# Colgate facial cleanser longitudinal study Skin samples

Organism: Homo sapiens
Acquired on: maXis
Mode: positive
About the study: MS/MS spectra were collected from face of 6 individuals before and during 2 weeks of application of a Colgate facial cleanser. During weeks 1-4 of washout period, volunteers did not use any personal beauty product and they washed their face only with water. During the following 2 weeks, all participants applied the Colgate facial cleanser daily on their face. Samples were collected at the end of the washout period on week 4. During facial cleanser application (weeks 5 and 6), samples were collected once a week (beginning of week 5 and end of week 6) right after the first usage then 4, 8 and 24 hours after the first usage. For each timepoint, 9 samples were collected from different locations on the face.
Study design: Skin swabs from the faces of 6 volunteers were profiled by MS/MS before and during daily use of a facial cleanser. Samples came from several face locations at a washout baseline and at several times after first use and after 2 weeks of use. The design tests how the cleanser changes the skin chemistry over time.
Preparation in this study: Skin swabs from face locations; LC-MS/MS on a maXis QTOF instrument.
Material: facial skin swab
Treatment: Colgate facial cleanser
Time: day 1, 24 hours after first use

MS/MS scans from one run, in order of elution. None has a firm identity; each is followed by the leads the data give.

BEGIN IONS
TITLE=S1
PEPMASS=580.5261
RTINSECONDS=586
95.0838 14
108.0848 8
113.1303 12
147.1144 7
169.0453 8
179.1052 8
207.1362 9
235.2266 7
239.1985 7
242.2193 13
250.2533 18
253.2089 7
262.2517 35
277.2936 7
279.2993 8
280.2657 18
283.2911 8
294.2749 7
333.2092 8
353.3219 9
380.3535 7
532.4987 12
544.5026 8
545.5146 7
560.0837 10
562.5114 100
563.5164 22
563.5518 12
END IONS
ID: Tentative composition C36H70NO4+.

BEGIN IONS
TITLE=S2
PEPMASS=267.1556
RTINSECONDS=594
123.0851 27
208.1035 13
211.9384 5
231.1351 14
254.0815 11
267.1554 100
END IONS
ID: Tentative composition C13H24NaO4+. This scan alone may not settle the call.

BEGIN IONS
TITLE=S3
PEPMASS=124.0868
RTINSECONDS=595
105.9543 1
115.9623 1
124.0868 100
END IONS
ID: C6H10N3+; most likely C6H9N3 as [M+H]+. No structure assigned.

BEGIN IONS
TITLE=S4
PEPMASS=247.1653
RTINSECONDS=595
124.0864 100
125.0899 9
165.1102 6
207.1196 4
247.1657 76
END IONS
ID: The ion is C12H19N6+. This scan alone may not settle the call.
Peak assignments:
- 124.0864 C6H10N3+
- 247.1657 C12H19N6+ (precursor)

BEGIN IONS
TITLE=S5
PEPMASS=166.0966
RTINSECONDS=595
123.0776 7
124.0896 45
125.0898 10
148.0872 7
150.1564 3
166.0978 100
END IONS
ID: Tentative composition C8H12N3O+. This scan alone may not settle the call.

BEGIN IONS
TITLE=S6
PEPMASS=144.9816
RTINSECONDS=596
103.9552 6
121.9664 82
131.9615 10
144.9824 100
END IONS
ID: Reads as inorganic or metal-containing ion.

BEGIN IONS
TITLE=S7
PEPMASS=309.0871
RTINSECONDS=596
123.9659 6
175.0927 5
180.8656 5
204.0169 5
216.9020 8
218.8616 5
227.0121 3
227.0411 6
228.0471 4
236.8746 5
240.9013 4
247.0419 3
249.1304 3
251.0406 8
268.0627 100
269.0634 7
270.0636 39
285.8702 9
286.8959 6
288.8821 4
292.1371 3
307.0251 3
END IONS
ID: Tentative composition C17H14ClN4+. This scan alone may not settle the call.
Peak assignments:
- 268.0627 C15H11ClN3+ (C2H3N lost)

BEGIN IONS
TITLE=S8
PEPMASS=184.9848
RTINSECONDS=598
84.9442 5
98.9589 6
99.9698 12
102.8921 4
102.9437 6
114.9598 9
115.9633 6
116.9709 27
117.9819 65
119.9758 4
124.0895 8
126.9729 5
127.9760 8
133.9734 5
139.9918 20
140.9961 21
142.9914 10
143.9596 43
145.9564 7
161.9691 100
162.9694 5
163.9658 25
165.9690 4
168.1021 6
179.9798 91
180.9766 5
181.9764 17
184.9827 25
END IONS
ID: Reads as inorganic or metal-containing ion.

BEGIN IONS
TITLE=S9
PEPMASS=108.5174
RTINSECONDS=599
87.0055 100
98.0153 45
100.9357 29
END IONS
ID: Reads as inorganic or metal-containing ion. This scan alone may not settle the call.

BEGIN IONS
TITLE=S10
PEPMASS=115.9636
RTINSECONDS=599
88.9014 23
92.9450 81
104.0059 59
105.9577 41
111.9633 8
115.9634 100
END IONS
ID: Reads as inorganic or metal-containing ion. This scan alone may not settle the call.

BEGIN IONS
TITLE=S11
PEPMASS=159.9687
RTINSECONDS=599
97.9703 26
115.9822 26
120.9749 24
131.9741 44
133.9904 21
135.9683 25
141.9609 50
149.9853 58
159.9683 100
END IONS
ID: Tentative composition C4H2NO4S+. This scan alone may not settle the call.

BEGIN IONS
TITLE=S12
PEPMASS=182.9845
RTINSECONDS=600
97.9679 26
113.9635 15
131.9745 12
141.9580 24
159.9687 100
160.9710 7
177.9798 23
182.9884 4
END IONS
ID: Reads as inorganic or metal-containing ion.

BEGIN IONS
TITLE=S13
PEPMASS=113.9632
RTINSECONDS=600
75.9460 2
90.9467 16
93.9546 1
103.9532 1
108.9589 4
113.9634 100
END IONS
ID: Reads as inorganic or metal-containing ion.

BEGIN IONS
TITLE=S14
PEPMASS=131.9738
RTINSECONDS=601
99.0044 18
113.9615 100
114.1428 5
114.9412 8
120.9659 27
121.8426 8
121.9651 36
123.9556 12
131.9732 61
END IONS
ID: Reads as inorganic or metal-containing ion.

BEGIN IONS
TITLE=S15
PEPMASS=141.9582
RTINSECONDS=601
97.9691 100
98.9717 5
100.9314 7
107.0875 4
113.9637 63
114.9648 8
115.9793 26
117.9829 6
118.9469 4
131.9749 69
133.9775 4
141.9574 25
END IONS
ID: Reads as inorganic or metal-containing ion.
